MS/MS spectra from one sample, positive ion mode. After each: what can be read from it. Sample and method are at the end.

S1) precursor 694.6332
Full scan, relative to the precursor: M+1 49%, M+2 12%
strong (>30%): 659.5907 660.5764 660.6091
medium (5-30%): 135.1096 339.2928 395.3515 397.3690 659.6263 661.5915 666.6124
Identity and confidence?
Ion formula C43H84NO5+; adduct and structure open. This scan alone may not settle the call. Observed at 405 s. Collision energy 20.

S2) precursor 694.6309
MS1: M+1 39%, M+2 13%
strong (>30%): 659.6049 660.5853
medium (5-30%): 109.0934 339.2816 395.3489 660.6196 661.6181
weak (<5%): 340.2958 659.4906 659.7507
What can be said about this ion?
Ion formula C43H84NO5+; adduct and structure open. Some main peaks are unassigned, so the spectrum may be mixed. Observed at 406 s. Collision energy 20.

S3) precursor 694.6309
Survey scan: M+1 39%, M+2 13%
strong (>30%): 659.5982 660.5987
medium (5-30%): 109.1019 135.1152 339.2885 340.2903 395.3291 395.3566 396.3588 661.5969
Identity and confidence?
Ion formula C43H84NO5+; adduct and structure open. This scan alone may not settle the call. Observed at 406 s. Collision energy 20.

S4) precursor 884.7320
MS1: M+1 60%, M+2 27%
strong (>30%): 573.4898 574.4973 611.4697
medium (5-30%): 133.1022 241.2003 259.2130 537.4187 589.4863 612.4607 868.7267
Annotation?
Tentative composition C55H98NO7+. (p = 0.55). Observed at 410 s. Collision energy 20.
Assigned peaks: 133.1022 C10H13+ | 537.4187 C35H55NO3+• | 573.4898 C37H65O4+ | 574.4973 C37H66O4+• | 611.4697 C39H63O5+ | 612.4607 C38H62NO5+

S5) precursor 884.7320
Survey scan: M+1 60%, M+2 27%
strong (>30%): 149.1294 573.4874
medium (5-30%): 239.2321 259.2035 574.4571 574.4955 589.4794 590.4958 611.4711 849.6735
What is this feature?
Likely formula C55H94O7 ([M+NH4]+, ion C55H98NO7+). Class: Glycerolipids. This scan alone may not settle the call. (p = 0.92). Observed at 410 s. Collision energy 20.
Assigned peaks: 573.4874 C37H65O4+ | 574.4571 C36H62O5+• | 574.4955 C37H66O4+•

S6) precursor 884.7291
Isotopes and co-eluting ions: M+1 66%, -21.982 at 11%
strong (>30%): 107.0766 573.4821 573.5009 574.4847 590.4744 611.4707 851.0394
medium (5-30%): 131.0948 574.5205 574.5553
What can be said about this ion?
Ion formula C55H98NO7+; adduct and structure open. This scan alone may not settle the call. Observed at 411 s. Collision energy 20.

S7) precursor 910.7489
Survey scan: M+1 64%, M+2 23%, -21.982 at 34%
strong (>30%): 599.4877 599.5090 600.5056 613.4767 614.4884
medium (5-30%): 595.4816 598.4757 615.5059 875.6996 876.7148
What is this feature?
Ion formula C57H100NO7+; adduct and structure open. This scan alone may not settle the call. Observed at 413 s. Collision energy 20.

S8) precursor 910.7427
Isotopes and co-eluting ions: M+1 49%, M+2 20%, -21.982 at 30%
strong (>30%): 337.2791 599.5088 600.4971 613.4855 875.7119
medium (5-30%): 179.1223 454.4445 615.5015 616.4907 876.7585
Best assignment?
Ion formula C57H100NO7+; adduct and structure open. This scan alone may not settle the call. Observed at 413 s. Collision energy 20.

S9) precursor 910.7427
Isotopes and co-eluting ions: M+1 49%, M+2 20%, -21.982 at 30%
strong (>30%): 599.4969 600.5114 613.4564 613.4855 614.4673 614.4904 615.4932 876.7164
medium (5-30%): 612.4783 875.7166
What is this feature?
Ion formula C57H100NO7+; adduct and structure open. This scan alone may not settle the call. Observed at 413 s. Collision energy 20.

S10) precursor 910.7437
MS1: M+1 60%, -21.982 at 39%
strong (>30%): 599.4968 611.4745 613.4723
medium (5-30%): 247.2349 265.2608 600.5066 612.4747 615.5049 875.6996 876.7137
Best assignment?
Ion formula C57H100NO7+; adduct and structure open. This scan alone may not settle the call. Observed at 414 s. Collision energy 20.

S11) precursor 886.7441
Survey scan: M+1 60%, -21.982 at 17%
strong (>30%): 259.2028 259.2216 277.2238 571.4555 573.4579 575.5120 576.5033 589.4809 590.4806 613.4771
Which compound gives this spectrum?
Ion formula C55H100NO7+; adduct and structure open. Class: Glycerolipids. This scan alone may not settle the call. (p = 0.97). Observed at 426 s. Collision energy 20.
Assigned peaks: 571.4555 C33H63O7+ | 589.4809 C37H65O5+ | 590.4806 C36H64NO5+

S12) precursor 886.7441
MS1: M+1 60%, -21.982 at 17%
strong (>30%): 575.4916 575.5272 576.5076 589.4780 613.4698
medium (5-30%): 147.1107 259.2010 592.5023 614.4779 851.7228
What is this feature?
Ion formula C55H100NO7+; adduct and structure open. This scan alone may not settle the call. Observed at 426 s. Collision energy 20.

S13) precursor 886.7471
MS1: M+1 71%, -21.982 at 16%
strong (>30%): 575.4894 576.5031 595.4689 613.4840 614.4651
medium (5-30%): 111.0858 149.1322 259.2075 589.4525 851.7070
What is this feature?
Tentative composition C55H100NO7+. This scan alone may not settle the call. Observed at 427 s. Collision energy 20.

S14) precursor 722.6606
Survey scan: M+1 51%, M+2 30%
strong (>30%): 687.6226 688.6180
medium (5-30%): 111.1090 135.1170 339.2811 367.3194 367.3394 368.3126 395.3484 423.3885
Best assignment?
Ion formula C45H88NO5+; adduct and structure open. This scan alone may not settle the call. Observed at 427 s. Collision energy 20.

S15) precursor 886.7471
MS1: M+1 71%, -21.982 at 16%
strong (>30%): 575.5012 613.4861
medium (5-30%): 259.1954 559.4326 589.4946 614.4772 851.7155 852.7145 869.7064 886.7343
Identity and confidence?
Likely formula C55H96O7 ([M+NH4]+, ion C55H100NO7+). Class: Glycerolipids. This scan alone may not settle the call. (p = 0.92). Observed at 427 s. Collision energy 20.
Assigned peaks: 575.5012 C37H67O4+ | 614.4772 C38H64NO5+ | 851.7155 C55H95O6+ (loss of H2O + NH3)

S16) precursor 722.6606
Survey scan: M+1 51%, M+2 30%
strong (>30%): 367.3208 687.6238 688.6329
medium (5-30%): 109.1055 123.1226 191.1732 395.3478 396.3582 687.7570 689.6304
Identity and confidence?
Ion formula C45H88NO5+; adduct and structure open. Observed at 427 s. Collision energy 20.

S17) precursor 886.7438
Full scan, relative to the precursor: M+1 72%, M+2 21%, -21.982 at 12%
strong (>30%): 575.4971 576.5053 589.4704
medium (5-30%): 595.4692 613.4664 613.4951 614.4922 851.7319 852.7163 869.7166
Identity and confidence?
Ion formula C55H100NO7+; adduct and structure open. This scan alone may not settle the call. Observed at 427 s. Collision energy 20.

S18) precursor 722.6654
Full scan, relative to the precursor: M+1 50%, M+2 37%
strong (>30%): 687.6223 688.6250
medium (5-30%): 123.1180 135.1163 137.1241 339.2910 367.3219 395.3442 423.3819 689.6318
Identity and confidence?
Ion formula C45H88NO5+; adduct and structure open. This scan alone may not settle the call. Observed at 428 s. Collision energy 20.

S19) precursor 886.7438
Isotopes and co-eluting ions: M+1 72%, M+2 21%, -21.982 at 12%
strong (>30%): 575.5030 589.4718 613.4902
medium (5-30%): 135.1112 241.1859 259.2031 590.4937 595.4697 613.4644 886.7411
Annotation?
Ion formula C55H100NO7+; adduct and structure open. Class: Glycerolipids. This scan alone may not settle the call. (p = 0.96). Observed at 428 s. Collision energy 20.
Assigned peaks: 575.5030 C37H67O4+ | 589.4718 C36H63NO5+• | 886.7411 C55H100NO7+ (precursor)

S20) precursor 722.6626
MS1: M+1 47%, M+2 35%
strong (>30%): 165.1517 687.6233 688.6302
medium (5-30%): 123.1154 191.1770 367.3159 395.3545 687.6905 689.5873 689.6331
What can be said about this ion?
Ion formula C45H88NO5+; adduct and structure open. This scan alone may not settle the call. Observed at 428 s. Collision energy 20.

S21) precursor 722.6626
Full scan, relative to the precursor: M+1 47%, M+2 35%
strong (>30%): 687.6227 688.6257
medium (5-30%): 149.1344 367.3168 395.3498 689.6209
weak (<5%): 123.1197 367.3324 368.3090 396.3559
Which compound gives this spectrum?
Ion formula C45H88NO5+; adduct and structure open. This scan alone may not settle the call. Observed at 429 s. Collision energy 20.

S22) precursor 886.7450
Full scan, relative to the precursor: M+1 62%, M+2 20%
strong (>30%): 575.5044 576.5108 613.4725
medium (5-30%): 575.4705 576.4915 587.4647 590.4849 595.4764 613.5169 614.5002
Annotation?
Tentative composition C55H100NO7+. This scan alone may not settle the call. (p = 0.81). Observed at 429 s. Collision energy 20.
Assigned peaks: 575.5044 C37H67O4+ | 576.5108 C37H68O4+• | 587.4647 C37H63O5+ | 613.4725 C38H63NO5+• | 613.5169 C40H69O4+ | 614.5002 C35H68NO7+

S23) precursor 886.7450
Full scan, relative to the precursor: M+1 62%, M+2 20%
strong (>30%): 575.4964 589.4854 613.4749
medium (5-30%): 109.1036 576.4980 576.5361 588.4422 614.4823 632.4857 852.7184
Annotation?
Ion formula C55H100NO7+; adduct and structure open. This scan alone may not settle the call. Observed at 429 s. Collision energy 20.

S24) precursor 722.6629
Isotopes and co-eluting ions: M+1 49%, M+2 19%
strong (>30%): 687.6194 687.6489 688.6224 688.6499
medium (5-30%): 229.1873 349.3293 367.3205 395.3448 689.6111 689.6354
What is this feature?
Tentative composition C45H88NO5+. Observed at 429 s. Collision energy 20.

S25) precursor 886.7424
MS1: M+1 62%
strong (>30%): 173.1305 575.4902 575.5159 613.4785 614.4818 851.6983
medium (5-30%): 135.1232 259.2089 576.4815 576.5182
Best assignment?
Tentative composition C55H100NO7+. This scan alone may not settle the call. Observed at 430 s. Collision energy 20.

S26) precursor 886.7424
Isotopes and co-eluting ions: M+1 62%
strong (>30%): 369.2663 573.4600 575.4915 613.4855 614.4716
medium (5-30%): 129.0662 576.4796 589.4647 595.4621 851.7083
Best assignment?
Tentative composition C55H100NO7+. This scan alone may not settle the call. (p = 0.84). Observed at 430 s. Collision energy 20.
Assigned peaks: 369.2663 C24H35NO2+• | 575.4915 C36H65NO4+• | 613.4855 C39H65O5+ | 851.7083 C55H95O6+ (loss of H2O + NH3)

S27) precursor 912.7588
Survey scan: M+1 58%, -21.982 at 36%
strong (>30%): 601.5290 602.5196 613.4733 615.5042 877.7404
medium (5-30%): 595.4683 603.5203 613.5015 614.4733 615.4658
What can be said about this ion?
Tentative composition C57H102NO7+. (p = 0.55). Observed at 431 s. Collision energy 20.
Assigned peaks: 603.5203 C35H71O7+ | 613.4733 C38H63NO5+• | 613.5015 C36H69O7+

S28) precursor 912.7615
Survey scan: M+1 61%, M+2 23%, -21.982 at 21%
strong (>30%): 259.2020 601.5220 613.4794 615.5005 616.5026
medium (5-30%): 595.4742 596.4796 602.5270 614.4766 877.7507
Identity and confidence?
Tentative composition C57H102NO7+. (p = 0.86). Observed at 433 s. Collision energy 20.
Assigned peaks: 595.4742 C39H63O4+ | 596.4796 C39H64O4+• | 601.5220 C39H69O4+ | 614.4766 C38H64NO5+ | 615.5005 C39H67O5+ | 877.7507 C57H99NO5+•

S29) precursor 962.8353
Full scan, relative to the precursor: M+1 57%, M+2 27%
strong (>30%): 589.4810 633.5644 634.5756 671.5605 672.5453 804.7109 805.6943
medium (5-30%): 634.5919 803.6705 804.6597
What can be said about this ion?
Ion formula C59H112NO8+; adduct and structure open. Class: Fatty Acyls. This scan alone may not settle the call. (p = 0.96). Observed at 436 s. Collision energy 20.
Assigned peaks: 589.4810 C37H65O5+ | 633.5644 C37H77O7+ | 634.5756 C40H76NO4+ | 804.7109 C50H94NO6+ | 805.6943 C50H93O7+

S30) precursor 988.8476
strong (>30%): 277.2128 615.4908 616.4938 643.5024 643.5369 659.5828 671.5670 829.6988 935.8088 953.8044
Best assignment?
Tentative composition C61H114NO8+. (p = 0.71). Observed at 439 s. Collision energy 20.
Assigned peaks: 616.4938 C38H66NO5+ | 659.5828 C39H79O7+ | 935.8088 C61H107O6+ (loss of 2 H2O + NH3)

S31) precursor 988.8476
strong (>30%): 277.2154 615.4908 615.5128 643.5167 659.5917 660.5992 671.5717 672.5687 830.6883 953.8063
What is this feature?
Tentative composition C61H114NO8+. This scan alone may not settle the call. Observed at 439 s. Collision energy 20.

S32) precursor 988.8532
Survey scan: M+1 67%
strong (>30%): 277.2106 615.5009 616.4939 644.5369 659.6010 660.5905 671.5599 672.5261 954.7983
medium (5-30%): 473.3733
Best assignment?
Tentative composition C61H114NO8+. This scan alone may not settle the call. Observed at 440 s. Collision energy 20.

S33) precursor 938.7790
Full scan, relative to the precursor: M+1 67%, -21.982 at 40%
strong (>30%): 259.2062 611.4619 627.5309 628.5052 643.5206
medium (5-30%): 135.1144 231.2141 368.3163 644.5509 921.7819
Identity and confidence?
Tentative composition C59H104NO7+. This scan alone may not settle the call. Observed at 440 s. Collision energy 20.

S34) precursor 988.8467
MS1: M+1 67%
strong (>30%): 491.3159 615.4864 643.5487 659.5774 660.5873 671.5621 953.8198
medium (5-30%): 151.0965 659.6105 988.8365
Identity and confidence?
Tentative composition C61H114NO8+. This scan alone may not settle the call. (p = 0.75). Observed at 440 s. Collision energy 20.
Assigned peaks: 151.0965 C6H15O4+ | 491.3159 C32H43O4+ | 615.4864 C38H65NO5+• | 643.5487 C38H75O7+ | 671.5621 C43H75O5+ | 953.8198 C61H109O7+ (loss of H2O + NH3)

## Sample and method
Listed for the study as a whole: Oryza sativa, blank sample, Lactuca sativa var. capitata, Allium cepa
MS platform: Waters Xevo G2 Q-Tof
This injection: tissue: seed; organism: Brassica napus
Project: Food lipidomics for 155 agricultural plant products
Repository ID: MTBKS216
